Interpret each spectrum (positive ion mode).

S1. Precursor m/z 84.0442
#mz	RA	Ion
53.0024	1
55.0544	3
56.0496	50	C3H6N+
67.0541	3
82.0650	1
84.0442	100	precursor
ID: Ion C4H6NO+, likely [M+H]+ of C4H5NO; structure open. Confidence 0.80. It comes off at 44 s.

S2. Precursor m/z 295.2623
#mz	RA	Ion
55.0544	71	C4H7+
57.0700	31	C4H9+
67.0542	68	C5H7+
69.0698	100	C5H9+
79.0540	25	C6H7+
81.0697	98	C6H9+
83.0853	74	C6H11+
91.0540	26	C7H7+
93.0696	35	C7H9+
95.0853	91	C7H11+
97.0646	21	C6H9O+
97.1010	58	C7H13+
105.0696	26	C8H9+
107.0852	31	C8H11+
109.1009	47	C8H13+
111.1166	22	C8H15+
119.0853	31	C9H11+
121.1009	34	C9H13+
123.1165	24	C9H15+
133.1008	39	C10H13+
135.1165	24	C10H15+
147.1164	26	C11H15+
149.1321	24	C11H17+
161.1320	20	C12H17+
163.1476	18	C12H19+
245.2258	90	C18H29+
263.2363	92	C18H31O+
295.2624	17	precursor
ID: A weak lead: FA 18:1;O methyl ester, C19H36O3, [M+H-H2O]+. Confidence 0.66. It comes off at 42 s.

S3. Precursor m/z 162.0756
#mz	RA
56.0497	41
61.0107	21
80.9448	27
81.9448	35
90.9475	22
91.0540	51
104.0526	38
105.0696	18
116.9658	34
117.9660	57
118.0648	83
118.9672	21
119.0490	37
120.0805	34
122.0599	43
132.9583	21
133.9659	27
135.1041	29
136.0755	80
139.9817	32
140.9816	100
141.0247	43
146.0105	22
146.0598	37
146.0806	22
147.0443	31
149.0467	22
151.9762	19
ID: Composition C6H12NO4+; not identified further. A better scan would help confirm this. Much of the strong signal is not assigned to this ion. It comes off at 45 s.

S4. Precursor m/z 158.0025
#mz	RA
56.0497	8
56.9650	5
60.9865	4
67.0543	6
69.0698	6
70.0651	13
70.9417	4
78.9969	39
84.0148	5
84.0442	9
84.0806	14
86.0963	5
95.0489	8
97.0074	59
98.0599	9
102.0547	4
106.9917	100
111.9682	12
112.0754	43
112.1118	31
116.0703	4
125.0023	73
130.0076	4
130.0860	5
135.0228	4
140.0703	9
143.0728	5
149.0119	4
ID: Formula: undetermined. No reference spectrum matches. It comes off at 42 s.

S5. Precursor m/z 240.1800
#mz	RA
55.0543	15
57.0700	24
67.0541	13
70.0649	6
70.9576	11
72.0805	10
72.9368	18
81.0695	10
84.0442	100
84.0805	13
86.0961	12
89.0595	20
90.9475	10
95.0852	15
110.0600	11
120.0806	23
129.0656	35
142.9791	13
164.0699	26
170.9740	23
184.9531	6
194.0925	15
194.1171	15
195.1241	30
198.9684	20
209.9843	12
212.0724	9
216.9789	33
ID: Small ions: 57.0700 C4H9+, 55.0543 C4H7+. Formula: undetermined. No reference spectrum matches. It comes off at 45 s.

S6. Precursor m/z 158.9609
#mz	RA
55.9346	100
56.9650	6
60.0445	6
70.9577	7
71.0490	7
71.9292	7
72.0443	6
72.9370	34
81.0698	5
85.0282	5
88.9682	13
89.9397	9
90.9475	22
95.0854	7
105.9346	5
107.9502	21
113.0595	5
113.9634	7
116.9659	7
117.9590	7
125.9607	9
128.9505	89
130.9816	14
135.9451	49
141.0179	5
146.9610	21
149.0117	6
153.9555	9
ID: Likely inorganic or metal-containing ion. Confidence 0.80. It comes off at 47 s.

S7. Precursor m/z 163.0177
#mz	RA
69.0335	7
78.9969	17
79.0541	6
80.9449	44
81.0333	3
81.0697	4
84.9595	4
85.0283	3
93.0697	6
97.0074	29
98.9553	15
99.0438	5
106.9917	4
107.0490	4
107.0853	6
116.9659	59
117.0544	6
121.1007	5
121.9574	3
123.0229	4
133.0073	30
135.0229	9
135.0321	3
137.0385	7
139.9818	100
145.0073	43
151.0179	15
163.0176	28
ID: Neutral losses: H2O to 145.0073, CH2O to 133.0073. Small ions: 69.0335 C4H5O+. Formula: undetermined. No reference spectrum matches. It comes off at 41 s.

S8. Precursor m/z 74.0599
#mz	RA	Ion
56.0497	88	C3H6N+
57.0336	33	C3H5O+
57.0700	3
74.0599	100	precursor
ID: [M+H]+ of C3H7NO; best candidate, uncertain: Aminoacetone, CC(=O)CN. Confidence 0.52. It comes off at 42 s.
Possible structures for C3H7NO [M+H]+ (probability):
  0.52 Aminoacetone, CC(=O)CN
  0.48 not listed

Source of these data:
Acquired on: Q Exactive
Sample: run type: blank; method: C8 reverse phase, positive ESI, Q Exactive Plus, ddMS2
Dataset: Mice GIMap Stomach Positive
